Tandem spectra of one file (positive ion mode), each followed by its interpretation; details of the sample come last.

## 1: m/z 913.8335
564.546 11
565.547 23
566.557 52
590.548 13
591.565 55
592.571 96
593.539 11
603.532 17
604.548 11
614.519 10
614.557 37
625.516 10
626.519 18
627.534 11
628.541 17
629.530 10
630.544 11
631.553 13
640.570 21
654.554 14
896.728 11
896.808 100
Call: Ion formula probably C58H109N2O5+. Retention 10.9 min.
Peak formulas, by exact mass: 565.547 C39H69N2+; 590.548 C38H72NO3+; 592.571 C41H72N2+•; 603.532 C39H71O4+; 627.534 C41H71O4+; 628.541 C41H72O4+•; 630.544 C40H72NO4+; 631.553 C40H73NO4+•; 896.808 C58H106NO5+ (loss of NH3)

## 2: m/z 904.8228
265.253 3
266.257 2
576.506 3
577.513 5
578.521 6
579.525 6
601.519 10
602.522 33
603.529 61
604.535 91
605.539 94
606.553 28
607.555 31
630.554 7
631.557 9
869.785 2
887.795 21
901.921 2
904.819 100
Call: Composition C57H108NO6+; not identified further. What was isolated is the M+2 isotope of that ion. Retention 10.6 min.

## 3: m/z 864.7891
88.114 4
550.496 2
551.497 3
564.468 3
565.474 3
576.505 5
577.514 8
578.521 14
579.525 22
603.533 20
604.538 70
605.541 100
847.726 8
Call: Ion formula probably C54H104NO6+. What was isolated is the M+2 isotope of that ion. Retention 9.8 min.

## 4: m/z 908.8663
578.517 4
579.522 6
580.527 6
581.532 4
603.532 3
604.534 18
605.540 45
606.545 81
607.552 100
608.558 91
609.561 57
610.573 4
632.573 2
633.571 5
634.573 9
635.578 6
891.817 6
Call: Composition C57H114NO6+; not identified further. Retention 10.8 min.

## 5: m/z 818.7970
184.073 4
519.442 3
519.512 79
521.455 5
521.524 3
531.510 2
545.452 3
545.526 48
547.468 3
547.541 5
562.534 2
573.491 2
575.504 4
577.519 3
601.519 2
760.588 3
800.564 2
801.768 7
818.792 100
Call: Ion formula probably C53H104NO4+. Another ion of the same compound would help confirm this. Retention 10.9 min.
Peak formulas, by exact mass: 519.512 C35H67O2+; 521.455 C33H61O4+; 801.768 C53H101O4+ (loss of NH3); 818.792 precursor

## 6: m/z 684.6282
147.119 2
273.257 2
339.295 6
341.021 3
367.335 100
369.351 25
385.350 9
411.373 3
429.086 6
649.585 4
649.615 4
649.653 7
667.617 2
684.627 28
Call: Ion formula probably C45H82NO3+. Retention 9.7 min.
Peak formulas, by exact mass: 367.335 C27H43+; 369.351 C27H45+; 684.627 precursor
Structure candidates for C45H78O3 [M+NH4]+, most likely first: CCCCCCCCC=CCCCCCCCC(=O)OC1CC(O)CC2=CCC3C4CCC(C(C)CCCC(C)C)C4(C)CCC3C21C 17%; CCCCCCCCC=CCCCCCCCC(=O)OC1CCC2(C)C(=CC(O)C3C2CCC2(C)C(C(C)CCCC(C)C)CCC32)C1 12%; CCCCCCCCC=CCCCCCCCC(=O)OC1C=C2CC(O)CCC2(C)C2CCC3(C)C(C(C)CCCC(C)C)CCC3C12 10%; other 61%

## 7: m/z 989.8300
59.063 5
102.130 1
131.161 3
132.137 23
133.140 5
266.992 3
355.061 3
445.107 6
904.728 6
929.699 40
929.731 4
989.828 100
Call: Ion formula probably C63H109N2O6+. Another ion of the same compound would help confirm this. Retention 10.3 min.

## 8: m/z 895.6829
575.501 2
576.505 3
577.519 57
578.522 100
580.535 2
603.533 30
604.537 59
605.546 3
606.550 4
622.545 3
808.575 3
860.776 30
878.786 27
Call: Ion formula probably C57H92NaO6+. Retention 9.6 min.

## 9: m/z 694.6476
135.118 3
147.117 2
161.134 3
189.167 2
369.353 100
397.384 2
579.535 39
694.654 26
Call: Ion formula probably C47H84NO2+. Likely class: Steroids and steroid derivatives. Retention 10.9 min.
Peak formulas, by exact mass: 369.353 C27H45+; 579.535 C40H69NO+•; 694.654 precursor

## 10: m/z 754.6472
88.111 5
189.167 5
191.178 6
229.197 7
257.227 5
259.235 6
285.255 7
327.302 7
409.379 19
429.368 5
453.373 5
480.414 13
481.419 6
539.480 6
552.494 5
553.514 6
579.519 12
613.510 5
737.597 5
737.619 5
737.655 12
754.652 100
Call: Mass differences fit NH3 to 737.619. Low-mass fragments fit 88.111 C5H14N+. Formula: undetermined. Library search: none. Retention 9.7 min.

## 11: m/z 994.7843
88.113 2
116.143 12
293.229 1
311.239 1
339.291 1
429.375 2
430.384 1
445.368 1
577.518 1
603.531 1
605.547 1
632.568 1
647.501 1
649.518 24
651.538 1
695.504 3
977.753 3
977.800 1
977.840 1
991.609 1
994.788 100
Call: Ion formula probably C65H104NO6+. Retention 10.0 min.
Peak formulas, by exact mass: 339.291 C21H39O3+; 429.375 C29H49O2+; 445.368 C29H49O3+; 647.501 C43H67O4+; 649.518 C43H69O4+; 695.504 C47H67O4+; 994.788 precursor

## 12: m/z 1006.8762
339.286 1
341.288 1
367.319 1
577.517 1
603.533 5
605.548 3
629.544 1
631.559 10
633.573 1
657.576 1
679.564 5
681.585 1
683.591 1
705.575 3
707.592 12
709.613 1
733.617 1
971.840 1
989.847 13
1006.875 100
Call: Ion formula probably C65H114NO6+. What was isolated is the M+2 isotope of that ion. Retention 10.8 min.

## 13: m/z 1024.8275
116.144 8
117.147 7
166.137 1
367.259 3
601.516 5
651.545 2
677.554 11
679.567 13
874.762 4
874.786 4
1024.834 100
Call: Ion formula probably C67H110NO6+. Retention 10.3 min.
Peak formulas, by exact mass: 601.516 C39H69O4+; 651.545 C39H73NO6+•; 679.567 C45H75O4+; 874.762 C58H100NO4+; 874.786 C55H104NO6+; 1024.834 precursor

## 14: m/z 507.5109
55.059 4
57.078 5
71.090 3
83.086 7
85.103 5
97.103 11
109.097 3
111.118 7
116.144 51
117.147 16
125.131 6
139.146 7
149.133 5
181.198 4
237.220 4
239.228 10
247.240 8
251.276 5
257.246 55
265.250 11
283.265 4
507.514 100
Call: Low-mass fragments fit 149.133 C11H17+, 111.118 C8H15+, 83.086 C6H11+. Formula: undetermined. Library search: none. Retention 9.6 min.

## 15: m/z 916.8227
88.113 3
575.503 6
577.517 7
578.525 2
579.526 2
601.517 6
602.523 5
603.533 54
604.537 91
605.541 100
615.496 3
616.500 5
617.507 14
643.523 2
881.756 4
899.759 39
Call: Composition C58H108NO6+; not identified further. Likely class: Glycerolipids. What was isolated is the M+2 isotope of that ion. Retention 10.0 min.

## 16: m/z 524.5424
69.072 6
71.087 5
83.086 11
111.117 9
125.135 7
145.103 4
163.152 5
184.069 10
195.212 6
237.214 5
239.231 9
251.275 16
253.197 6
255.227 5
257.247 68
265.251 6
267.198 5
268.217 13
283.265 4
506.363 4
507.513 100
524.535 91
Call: Tentative formulas, best first: C34H70NO2+ (score 0.56, explains 41%). Top candidate: [M+H]+ of C34H69NO2. Under C34H70NO2+: fragments: 507.513 C34H67O2+, 257.247 C16H33O2+, 111.117 C8H15+, 83.086 C6H11+. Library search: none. Retention 9.6 min.

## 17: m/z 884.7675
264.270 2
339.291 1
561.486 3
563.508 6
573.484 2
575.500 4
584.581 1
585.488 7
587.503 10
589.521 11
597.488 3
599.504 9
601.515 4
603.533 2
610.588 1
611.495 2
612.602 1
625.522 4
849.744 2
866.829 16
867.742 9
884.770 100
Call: Composition C56H102NO6+; not identified further. Likely class: Glycerolipids. Retention 10.1 min.
Peak formulas, by exact mass: 339.291 C21H39O3+; 561.486 C36H65O4+; 563.508 C39H65NO+•; 585.488 C38H65O4+; 587.503 C38H67O4+; 589.521 C38H69O4+; 597.488 C39H65O4+; 599.504 C39H67O4+; 603.533 C39H71O4+; 625.522 C41H69O4+; 867.742 C56H99O6+ (loss of NH3); 884.770 precursor

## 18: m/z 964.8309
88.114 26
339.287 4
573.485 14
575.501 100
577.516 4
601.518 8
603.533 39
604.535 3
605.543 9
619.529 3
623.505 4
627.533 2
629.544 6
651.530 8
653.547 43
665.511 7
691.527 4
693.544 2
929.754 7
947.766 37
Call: Ion formula probably C62H110NO6+. Retention 9.9 min.
Peak formulas, by exact mass: 573.485 C37H65O4+; 575.501 C37H67O4+; 577.516 C37H69O4+; 601.518 C39H69O4+; 603.533 C39H71O4+; 653.547 C43H73O4+; 665.511 C43H69O5+

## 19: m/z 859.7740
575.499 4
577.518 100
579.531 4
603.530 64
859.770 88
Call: Ion formula probably C55H103O6+. Another ion of the same compound would help confirm this. Retention 10.5 min.
Peak formulas, by exact mass: 577.518 C37H69O4+; 859.770 precursor

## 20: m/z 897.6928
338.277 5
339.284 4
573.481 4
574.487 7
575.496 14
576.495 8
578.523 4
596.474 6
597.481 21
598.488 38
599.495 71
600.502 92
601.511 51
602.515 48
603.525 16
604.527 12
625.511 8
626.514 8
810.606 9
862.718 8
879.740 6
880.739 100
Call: Composition C57H94NaO6+; not identified further. Another ion of the same compound would help confirm this. Retention 9.8 min.

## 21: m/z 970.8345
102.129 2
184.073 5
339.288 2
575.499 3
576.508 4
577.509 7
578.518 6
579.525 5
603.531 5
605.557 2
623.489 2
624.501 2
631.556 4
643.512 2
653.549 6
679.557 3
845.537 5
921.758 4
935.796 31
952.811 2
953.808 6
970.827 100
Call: Mass differences fit NH3 to 953.808, H2O + NH3 to 935.796. Low-mass fragments fit 102.129 C6H16N+. Formula: undetermined. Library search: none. Retention 9.6 min.

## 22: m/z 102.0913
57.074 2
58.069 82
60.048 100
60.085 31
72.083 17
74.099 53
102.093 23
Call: Ion formula probably C5H12NO+. Retention 10.9 min.

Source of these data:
Organism or sample type: Mus musculus
Sample metadata: material: liver tissue (pooled); method: positive mode; treatment: 5% ethanol diet, 10 days; genotype: Bmal1 knockdown (shBmal1 adenovirus)
Dataset: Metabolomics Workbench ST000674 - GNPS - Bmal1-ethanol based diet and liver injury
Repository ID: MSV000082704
